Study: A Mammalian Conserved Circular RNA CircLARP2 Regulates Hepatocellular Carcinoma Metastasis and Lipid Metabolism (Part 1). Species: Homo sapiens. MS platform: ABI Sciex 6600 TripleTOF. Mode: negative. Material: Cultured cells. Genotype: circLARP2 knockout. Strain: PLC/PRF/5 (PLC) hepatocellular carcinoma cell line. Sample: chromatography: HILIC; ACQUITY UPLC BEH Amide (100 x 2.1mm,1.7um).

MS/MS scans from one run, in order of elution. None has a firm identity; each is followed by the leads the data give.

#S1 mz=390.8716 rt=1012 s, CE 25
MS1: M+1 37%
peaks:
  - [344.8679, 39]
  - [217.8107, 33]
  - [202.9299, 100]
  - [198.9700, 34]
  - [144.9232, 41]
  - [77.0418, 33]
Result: Likely inorganic or metal-containing ion. Confidence 0.65.

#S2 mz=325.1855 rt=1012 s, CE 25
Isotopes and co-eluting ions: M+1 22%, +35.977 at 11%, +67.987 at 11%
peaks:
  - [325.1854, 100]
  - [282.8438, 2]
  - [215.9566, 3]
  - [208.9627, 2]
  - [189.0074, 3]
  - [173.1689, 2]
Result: Tentative composition C20H26N2P-. May be an in-source fragment.

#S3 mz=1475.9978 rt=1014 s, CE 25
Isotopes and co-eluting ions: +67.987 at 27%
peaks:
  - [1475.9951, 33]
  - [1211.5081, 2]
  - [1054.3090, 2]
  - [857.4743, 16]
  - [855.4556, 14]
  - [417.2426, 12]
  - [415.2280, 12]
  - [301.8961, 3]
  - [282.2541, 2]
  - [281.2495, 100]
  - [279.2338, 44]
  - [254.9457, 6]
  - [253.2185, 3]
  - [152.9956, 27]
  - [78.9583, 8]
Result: Tentative composition C83H145O17P2-. Confidence 0.64.
Fragment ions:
  152.9956 C3H6O5P-
  279.2338 C18H31O2-
  281.2495 C18H33O2-
  417.2426 C21H38O6P-
  1475.9951 precursor

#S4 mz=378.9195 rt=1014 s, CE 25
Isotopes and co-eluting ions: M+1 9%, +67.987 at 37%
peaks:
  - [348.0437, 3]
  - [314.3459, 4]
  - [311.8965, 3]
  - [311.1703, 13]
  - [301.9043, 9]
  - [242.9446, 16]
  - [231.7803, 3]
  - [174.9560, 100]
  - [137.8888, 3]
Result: Likely inorganic or metal-containing ion. A better scan would help confirm this. Confidence 0.78.

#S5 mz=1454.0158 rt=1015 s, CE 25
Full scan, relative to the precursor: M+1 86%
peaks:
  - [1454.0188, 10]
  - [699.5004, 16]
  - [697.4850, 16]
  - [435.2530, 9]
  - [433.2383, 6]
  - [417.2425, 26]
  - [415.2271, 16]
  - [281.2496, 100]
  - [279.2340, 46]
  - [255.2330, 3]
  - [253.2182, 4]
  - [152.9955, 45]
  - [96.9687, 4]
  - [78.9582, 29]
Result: Tentative composition C81H147O17P2-. The call may need more than this one scan. Confidence 0.63.
Fragment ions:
  152.9955 C3H6O5P-
  253.2182 C16H29O2-
  279.2340 C18H31O2-
  281.2496 C18H33O2-
  415.2271 C21H36O6P-
  417.2425 C21H38O6P-
  433.2383 C21H38O7P-
  435.2530 C21H40O7P-
  1454.0188 precursor

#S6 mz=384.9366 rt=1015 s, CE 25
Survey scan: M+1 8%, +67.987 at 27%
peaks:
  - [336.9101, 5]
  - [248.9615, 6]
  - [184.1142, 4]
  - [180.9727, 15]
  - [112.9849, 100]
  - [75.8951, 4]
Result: Probably not a sample metabolite as such: salt cluster ion, C6O6F9Na2-. Confidence 0.96.

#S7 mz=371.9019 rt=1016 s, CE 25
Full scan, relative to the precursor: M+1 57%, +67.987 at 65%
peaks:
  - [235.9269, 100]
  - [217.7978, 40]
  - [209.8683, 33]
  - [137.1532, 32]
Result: Likely inorganic or metal-containing ion. Confidence 0.65.

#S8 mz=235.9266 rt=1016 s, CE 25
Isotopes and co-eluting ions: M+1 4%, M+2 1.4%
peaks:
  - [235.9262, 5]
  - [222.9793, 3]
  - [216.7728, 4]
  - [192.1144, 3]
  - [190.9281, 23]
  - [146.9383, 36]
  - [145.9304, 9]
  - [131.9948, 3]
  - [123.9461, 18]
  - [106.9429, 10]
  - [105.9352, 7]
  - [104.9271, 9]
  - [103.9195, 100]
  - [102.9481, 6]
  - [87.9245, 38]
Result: Likely inorganic or metal-containing ion. Confidence 0.80.

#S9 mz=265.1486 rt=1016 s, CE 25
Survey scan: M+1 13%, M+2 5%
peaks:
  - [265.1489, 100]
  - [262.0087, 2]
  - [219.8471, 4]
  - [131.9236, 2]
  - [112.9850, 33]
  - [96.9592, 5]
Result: Tentative composition C12H25O4S-.

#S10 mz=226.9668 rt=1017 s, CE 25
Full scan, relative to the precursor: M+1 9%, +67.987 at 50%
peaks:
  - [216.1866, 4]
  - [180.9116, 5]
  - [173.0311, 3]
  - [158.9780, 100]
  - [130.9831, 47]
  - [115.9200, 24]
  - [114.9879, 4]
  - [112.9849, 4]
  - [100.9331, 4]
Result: Likely inorganic or metal-containing ion. Confidence 0.80.

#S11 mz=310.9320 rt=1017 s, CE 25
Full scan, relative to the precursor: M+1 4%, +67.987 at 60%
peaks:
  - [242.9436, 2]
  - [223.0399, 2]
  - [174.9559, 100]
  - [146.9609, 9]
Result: Likely inorganic or metal-containing ion. Confidence 0.80.

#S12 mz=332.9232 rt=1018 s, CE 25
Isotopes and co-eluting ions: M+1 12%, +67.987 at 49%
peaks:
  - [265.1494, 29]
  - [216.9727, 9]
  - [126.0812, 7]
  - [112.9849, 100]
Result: Likely inorganic or metal-containing ion. Confidence 0.65.

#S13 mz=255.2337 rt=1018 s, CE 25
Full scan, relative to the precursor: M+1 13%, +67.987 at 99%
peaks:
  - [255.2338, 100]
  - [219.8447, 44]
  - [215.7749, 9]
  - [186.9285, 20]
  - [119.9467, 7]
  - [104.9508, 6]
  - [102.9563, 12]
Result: Tentative composition C16H31O2-. May be an in-source fragment.

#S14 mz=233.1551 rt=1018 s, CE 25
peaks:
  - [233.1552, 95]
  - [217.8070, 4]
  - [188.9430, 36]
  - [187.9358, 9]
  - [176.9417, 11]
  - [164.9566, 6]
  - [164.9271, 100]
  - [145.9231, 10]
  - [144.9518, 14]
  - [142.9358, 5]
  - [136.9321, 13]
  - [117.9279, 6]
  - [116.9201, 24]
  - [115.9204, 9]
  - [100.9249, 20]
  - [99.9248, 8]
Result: Likely inorganic or metal-containing ion. Confidence 0.80. The spectrum may be mixed.

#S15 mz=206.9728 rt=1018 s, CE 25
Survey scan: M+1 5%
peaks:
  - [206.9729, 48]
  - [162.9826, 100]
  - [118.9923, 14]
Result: Likely inorganic or metal-containing ion. Confidence 0.80.
